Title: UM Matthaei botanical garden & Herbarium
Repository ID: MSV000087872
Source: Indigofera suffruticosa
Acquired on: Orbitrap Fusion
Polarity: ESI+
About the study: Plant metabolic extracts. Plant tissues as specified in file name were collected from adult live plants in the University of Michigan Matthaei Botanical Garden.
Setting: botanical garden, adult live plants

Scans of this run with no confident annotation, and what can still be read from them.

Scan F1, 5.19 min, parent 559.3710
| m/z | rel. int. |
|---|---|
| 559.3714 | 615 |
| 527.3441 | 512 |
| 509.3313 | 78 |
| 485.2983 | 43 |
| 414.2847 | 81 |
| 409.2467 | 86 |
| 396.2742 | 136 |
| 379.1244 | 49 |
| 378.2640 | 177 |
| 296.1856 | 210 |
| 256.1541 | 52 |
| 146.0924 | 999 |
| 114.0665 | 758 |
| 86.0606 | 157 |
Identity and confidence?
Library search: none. Ranked ion formulas (unconfirmed): C27H51N4O8+, score 0.09. Mass differences fit CH4O to 527.3441. Small ions: 146.0924 C5H12N3O2+, 86.0606 C4H8NO+.

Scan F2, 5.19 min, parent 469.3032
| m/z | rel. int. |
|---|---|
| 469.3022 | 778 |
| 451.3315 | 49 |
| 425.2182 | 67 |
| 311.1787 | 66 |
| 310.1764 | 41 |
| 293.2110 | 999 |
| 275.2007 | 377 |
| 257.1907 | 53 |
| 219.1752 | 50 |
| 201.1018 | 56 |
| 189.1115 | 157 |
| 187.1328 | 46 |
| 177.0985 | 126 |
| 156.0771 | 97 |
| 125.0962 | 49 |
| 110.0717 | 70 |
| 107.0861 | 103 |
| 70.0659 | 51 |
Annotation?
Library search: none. No confident formula. Small ions: 107.0861 C8H11+, 70.0659 C4H8N+.

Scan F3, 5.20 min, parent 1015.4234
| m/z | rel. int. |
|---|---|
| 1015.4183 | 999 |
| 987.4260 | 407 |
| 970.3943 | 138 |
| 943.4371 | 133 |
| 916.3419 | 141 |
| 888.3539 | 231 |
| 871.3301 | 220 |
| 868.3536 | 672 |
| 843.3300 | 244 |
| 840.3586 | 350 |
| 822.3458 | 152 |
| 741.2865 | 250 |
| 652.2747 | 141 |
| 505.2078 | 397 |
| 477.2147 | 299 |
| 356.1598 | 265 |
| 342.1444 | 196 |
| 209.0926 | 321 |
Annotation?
Tentative composition C53H59N8O13+.
Fragment ions: 1015.4183 = precursor | 987.4260 = C52H59N8O12+ (loss of CO) | 970.3943 = C52H56N7O12+ (loss of CH3NO) | 943.4371 = C51H59N8O10+ (loss of C2O3) | 916.3419 = C49H50N5O13+ (loss of C4H9N3) | 888.3539 = C47H50N7O11+ | 356.1598 = C19H22N3O4+ | 342.1444 = C18H20N3O4+ | 209.0926 = C10H13N2O3+

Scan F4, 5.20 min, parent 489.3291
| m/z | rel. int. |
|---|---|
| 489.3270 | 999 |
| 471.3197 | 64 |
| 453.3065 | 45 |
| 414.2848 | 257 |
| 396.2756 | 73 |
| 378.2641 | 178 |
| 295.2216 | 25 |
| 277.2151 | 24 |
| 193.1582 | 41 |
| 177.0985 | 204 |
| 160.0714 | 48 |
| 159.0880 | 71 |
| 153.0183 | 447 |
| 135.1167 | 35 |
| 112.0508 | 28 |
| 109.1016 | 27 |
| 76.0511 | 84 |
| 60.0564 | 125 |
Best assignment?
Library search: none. No confident formula. Mass differences fit H2O to 471.3197, 2 H2O to 453.3065. Small ions: 135.1167 C10H15+, 109.1016 C8H13+.

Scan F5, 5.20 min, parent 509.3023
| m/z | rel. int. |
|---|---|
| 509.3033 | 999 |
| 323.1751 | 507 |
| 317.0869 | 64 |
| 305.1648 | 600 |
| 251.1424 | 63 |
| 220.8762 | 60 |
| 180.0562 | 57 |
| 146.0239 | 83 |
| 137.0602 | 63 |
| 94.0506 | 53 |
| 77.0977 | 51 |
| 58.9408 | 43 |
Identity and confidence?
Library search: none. Ranked ion formulas (unconfirmed): C30H41N2O5+, score 0.11.

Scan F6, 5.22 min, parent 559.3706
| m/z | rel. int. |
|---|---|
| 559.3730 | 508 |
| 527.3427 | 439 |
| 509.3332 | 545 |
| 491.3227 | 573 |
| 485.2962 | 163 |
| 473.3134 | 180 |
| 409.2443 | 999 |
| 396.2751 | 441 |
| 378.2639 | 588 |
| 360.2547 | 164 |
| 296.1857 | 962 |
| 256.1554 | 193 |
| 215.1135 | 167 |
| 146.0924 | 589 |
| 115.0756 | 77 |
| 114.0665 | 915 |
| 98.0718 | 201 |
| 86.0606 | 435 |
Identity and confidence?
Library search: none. No confident formula. Small ions: 146.0924 C5H12N3O2+, 115.0756 C6H11O2+, 86.0606 C4H8NO+.

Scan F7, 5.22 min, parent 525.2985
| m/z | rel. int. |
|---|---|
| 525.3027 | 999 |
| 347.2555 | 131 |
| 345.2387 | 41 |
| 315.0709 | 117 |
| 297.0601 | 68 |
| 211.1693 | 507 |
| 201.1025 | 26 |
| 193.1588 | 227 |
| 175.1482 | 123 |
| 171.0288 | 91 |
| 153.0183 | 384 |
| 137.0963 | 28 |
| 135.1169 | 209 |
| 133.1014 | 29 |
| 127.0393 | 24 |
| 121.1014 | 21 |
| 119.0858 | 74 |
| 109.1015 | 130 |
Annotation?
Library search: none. Ranked ion formulas (unconfirmed): C27H45N2O6S+, score 0.13. Small ions: 137.0963 C9H13O+, 135.1169 C10H15+, 133.1014 C10H13+, 119.0858 C9H11+, 109.1015 C8H13+.

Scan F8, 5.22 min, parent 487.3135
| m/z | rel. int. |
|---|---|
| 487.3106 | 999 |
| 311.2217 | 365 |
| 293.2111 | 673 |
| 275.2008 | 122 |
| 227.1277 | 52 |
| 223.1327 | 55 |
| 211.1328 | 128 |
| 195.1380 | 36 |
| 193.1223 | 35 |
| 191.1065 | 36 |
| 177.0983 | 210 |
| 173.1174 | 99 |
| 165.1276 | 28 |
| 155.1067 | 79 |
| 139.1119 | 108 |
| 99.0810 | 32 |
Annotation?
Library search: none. No confident formula. Small ions: 173.1174 C9H17O3+, 155.1067 C9H15O2+, 139.1119 C9H15O+.

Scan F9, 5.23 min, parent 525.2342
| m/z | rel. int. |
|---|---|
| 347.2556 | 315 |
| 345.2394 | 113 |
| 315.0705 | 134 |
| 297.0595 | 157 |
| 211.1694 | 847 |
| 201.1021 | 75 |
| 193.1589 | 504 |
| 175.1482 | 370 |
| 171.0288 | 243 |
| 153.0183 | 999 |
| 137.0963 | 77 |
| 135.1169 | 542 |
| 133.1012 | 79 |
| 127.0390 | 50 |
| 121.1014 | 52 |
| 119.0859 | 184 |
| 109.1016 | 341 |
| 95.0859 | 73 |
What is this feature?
Likely formula C26H36O11 ([M+H]+, ion C26H37O11+). Class: Fatty Acyls.
Fragment ions: 315.0705 = C13H15O9+ | 297.0595 = C13H13O8+ | 211.1694 = C13H23O2+ | 193.1589 = C13H21O+ | 175.1482 = C13H19+ | 171.0288 = C7H7O5+ | 153.0183 = C7H5O4+ | 137.0963 = C9H13O+ | 135.1169 = C10H15+ | 133.1012 = C10H13+ | 127.0390 = C6H7O3+ | 121.1014 = C9H13+ | 119.0859 = C9H11+ | 109.1016 = C8H13+ | 95.0859 = C7H11+
Candidates for C26H36O11 [M+H]+, with the chance of each: 0.30 CC1=CC(=O)CC(C)(C)C1CCC(C)OC1OC(COC(=O)c2cc(O)c(O)c(O)c2)C(O)C(O)C1O | 0.70 none of these

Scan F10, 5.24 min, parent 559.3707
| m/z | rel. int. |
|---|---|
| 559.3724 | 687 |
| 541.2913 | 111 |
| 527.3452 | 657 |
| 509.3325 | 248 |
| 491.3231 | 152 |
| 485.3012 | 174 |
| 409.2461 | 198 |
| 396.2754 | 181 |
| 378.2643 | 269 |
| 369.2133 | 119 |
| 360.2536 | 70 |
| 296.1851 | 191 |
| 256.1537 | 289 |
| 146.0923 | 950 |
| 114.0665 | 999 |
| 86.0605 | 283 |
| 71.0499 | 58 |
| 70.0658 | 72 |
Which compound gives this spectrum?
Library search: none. No confident formula. Mass differences fit CH4O to 527.3452. Small ions: 146.0923 C5H12N3O2+, 86.0605 C4H8NO+, 71.0499 C4H7O+, 70.0658 C4H8N+.

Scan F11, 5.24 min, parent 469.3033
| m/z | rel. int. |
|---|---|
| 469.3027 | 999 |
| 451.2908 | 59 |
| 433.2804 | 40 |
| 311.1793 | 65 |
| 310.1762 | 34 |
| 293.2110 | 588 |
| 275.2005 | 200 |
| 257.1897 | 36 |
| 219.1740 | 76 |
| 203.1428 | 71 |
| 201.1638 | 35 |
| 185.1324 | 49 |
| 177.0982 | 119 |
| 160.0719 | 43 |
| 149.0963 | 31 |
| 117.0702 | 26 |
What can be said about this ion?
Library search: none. Ranked ion formulas (unconfirmed): C23H41N4O6+, score 0.25. Small ions: 149.0963 C10H13O+.

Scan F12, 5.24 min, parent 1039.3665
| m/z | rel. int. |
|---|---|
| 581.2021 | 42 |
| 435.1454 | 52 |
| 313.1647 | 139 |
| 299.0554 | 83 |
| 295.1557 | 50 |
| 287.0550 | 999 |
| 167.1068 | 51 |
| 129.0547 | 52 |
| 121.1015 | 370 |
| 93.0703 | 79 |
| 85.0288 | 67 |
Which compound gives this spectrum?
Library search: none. No confident formula. Small ions: 129.0547 C6H9O3+, 121.1015 C9H13+, 93.0703 C7H9+, 85.0288 C4H5O2+.

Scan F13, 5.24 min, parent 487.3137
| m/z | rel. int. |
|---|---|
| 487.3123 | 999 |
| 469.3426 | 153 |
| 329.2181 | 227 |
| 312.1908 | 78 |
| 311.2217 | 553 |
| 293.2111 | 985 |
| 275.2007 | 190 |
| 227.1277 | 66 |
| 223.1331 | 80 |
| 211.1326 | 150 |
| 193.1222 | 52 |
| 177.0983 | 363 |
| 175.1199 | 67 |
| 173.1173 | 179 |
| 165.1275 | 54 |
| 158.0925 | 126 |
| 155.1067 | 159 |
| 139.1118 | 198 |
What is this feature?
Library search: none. No confident formula. Small ions: 165.1275 C11H17O+, 158.0925 C6H12N3O2+, 139.1118 C9H15O+.

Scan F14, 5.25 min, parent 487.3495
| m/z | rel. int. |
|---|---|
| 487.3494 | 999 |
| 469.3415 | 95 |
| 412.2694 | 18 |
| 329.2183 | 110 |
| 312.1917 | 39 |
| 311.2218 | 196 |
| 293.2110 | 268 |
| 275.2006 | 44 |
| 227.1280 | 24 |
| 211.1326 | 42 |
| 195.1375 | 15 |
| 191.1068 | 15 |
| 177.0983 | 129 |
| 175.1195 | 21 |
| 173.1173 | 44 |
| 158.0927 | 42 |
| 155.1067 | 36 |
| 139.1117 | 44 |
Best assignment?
Likely formula C24H46N4O6 ([M+H]+, ion C24H47N4O6+). A better scan would help confirm this.
Fragment ions: 487.3494 = precursor | 412.2694 = C22H38NO6+ (loss of C2H9N3) | 329.2183 = C15H29N4O4+ | 312.1917 = C15H26N3O4+ | 311.2218 = C18H31O4+ | 293.2110 = C18H29O3+ | 227.1280 = C12H19O4+ | 211.1326 = C12H19O3+ | 195.1375 = C12H19O2+ | 191.1068 = C12H15O2+ | 177.0983 = C5H13N4O3+ | 175.1195 = C6H15N4O2+ | 173.1173 = C9H17O3+ | 158.0927 = C6H12N3O2+ | 155.1067 = C9H15O2+ | 139.1117 = C9H15O+

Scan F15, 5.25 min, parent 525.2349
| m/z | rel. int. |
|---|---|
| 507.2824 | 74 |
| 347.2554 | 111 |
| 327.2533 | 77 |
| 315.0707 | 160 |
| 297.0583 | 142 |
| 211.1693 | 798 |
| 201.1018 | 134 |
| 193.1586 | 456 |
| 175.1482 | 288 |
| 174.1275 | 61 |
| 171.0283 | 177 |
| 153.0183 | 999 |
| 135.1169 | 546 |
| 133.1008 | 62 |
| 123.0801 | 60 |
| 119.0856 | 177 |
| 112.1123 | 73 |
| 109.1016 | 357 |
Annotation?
Likely formula C26H36O11 ([M+H]+, ion C26H37O11+). Class: Fatty Acyls.
Fragment ions: 315.0707 = C13H15O9+ | 211.1693 = C13H23O2+ | 193.1586 = C13H21O+ | 175.1482 = C13H19+ | 171.0283 = C7H7O5+ | 153.0183 = C7H5O4+ | 135.1169 = C10H15+ | 133.1008 = C10H13+ | 123.0801 = C8H11O+ | 119.0856 = C9H11+ | 109.1016 = C8H13+
Candidates for C26H36O11 [M+H]+, with the chance of each: 0.30 CC1=CC(=O)CC(C)(C)C1CCC(C)OC1OC(COC(=O)c2cc(O)c(O)c(O)c2)C(O)C(O)C1O | 0.70 none of these

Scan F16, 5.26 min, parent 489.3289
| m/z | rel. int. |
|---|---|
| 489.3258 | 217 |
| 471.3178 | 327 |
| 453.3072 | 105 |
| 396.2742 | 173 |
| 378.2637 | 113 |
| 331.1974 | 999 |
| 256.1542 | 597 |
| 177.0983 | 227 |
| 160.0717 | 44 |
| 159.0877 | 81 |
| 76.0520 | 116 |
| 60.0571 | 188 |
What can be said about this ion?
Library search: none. Ranked ion formulas (unconfirmed): C23H45N4O7+, score 0.47. Mass differences fit H2O to 471.3178, 2 H2O to 453.3072.

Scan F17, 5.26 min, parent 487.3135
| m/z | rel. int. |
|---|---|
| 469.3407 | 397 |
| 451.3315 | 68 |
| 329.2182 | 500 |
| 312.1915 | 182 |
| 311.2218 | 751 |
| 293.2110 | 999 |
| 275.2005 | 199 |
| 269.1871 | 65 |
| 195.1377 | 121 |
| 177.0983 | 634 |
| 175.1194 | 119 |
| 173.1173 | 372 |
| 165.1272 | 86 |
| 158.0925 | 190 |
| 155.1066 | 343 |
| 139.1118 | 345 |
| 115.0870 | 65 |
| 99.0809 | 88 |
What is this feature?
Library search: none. No confident formula. Small ions: 158.0925 C6H12N3O2+, 115.0870 C5H11N2O+, 99.0809 C6H11O+.

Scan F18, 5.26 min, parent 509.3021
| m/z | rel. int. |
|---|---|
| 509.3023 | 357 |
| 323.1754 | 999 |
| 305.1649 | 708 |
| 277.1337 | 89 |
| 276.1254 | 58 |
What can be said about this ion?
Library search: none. Ranked ion formulas (unconfirmed): C30H41N2O5+, score 0.21.

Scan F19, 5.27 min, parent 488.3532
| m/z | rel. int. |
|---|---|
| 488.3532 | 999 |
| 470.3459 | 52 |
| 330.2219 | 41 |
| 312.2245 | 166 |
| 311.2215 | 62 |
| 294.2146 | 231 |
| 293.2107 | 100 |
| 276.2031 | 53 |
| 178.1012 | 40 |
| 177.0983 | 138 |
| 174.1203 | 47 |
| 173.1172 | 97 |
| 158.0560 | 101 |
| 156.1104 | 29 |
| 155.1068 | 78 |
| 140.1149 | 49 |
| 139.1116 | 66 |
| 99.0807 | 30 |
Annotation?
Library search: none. No confident formula. Small ions: 155.1068 C9H15O2+, 99.0807 C6H11O+.

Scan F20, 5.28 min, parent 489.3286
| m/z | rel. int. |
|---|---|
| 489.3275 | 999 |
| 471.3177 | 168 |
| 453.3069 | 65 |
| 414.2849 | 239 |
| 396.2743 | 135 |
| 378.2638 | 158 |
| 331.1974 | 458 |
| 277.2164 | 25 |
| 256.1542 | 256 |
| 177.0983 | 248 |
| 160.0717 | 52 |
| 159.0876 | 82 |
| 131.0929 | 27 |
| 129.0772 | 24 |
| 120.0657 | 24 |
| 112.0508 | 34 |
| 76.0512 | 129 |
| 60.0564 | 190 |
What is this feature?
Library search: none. Ranked ion formulas (unconfirmed): C23H45N4O7+, score 0.59. If right, neutral C23H44N4O7, [M+H]+. Under C23H45N4O7+: fragments: 471.3177 C23H43N4O6+, 453.3069 C23H41N4O5+, 414.2849 C22H40NO6+, 396.2743 C22H38NO5+, 378.2638 C22H36NO4+, 331.1974 C14H27N4O5+, 277.2164 C18H29O2+, 256.1542 C13H22NO4+, 177.0983 C5H13N4O3+, 160.0717 C5H10N3O3+, 159.0876 C5H11N4O2+, 131.0929 C4H11N4O+, 129.0772 C4H9N4O+, 120.0657 C4H10NO3+, 112.0508 C4H6N3O+. Mass differences fit H2O to 471.3177, 2 H2O to 453.3069.

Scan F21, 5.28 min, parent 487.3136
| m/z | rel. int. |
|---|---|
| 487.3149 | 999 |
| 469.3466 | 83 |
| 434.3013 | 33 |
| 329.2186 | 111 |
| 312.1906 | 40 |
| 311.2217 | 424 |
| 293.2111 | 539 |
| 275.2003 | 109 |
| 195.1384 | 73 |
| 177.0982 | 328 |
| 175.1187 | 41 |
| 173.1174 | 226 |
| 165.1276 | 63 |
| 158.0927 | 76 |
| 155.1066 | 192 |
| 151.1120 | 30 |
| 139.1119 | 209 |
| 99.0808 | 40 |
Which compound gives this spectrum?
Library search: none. No confident formula. Small ions: 165.1276 C11H17O+, 151.1120 C10H15O+, 139.1119 C9H15O+, 99.0808 C6H11O+.

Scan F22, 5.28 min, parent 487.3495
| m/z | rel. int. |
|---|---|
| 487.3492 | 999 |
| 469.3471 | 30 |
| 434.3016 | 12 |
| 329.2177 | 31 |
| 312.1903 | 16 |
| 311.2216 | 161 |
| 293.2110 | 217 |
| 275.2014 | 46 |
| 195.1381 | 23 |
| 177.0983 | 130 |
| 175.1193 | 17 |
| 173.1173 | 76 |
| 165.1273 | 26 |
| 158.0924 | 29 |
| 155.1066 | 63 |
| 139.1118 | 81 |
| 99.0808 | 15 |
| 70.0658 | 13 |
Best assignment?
Likely formula C24H46N4O6 ([M+H]+, ion C24H47N4O6+). A better scan would help confirm this.
Fragment ions: 487.3492 = precursor | 434.3016 = C24H40N3O4+ (loss of 2 H2O + NH3) | 329.2177 = C15H29N4O4+ | 311.2216 = C18H31O4+ | 293.2110 = C18H29O3+ | 195.1381 = C12H19O2+ | 177.0983 = C5H13N4O3+ | 173.1173 = C9H17O3+ | 165.1273 = C11H17O+ | 158.0924 = C6H12N3O2+ | 155.1066 = C9H15O2+ | 139.1118 = C9H15O+ | 99.0808 = C6H11O+ | 70.0658 = C4H8N+

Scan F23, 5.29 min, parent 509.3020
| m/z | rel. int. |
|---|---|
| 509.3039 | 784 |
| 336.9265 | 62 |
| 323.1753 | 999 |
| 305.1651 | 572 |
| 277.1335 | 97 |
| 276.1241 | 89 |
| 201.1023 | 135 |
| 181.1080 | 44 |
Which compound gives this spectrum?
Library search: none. Ranked ion formulas (unconfirmed): C30H41N2O5+, score 0.24.

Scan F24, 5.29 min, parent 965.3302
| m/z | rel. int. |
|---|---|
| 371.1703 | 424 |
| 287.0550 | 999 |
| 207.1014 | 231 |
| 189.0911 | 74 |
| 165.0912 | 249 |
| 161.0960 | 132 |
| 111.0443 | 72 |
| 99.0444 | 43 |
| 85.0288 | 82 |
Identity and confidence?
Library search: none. No confident formula. Small ions: 111.0443 C6H7O2+, 85.0288 C4H5O2+.

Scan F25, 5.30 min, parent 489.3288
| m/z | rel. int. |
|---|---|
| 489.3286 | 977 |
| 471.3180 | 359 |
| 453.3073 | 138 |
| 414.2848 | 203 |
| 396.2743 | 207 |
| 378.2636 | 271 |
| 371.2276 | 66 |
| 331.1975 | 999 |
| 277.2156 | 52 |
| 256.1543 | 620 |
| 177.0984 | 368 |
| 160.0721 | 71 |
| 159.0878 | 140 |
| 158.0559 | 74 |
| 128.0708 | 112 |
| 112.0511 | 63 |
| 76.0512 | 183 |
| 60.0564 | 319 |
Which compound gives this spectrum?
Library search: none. Ranked ion formulas (unconfirmed): C23H45N4O7+, score 0.56. If right, neutral C23H44N4O7, [M+H]+. Under C23H45N4O7+: assigned ions: 471.3180 C23H43N4O6+, 453.3073 C23H41N4O5+, 414.2848 C22H40NO6+, 396.2743 C22H38NO5+, 378.2636 C22H36NO4+, 371.2276 C17H31N4O5+, 331.1975 C14H27N4O5+, 277.2156 C18H29O2+, 256.1543 C13H22NO4+, 177.0984 C5H13N4O3+, 160.0721 C5H10N3O3+, 159.0878 C5H11N4O2+, 158.0559 C5H8N3O3+, 128.0708 C6H10NO2+, 112.0511 C4H6N3O+. Mass differences fit H2O to 471.3180, 2 H2O to 453.3073.
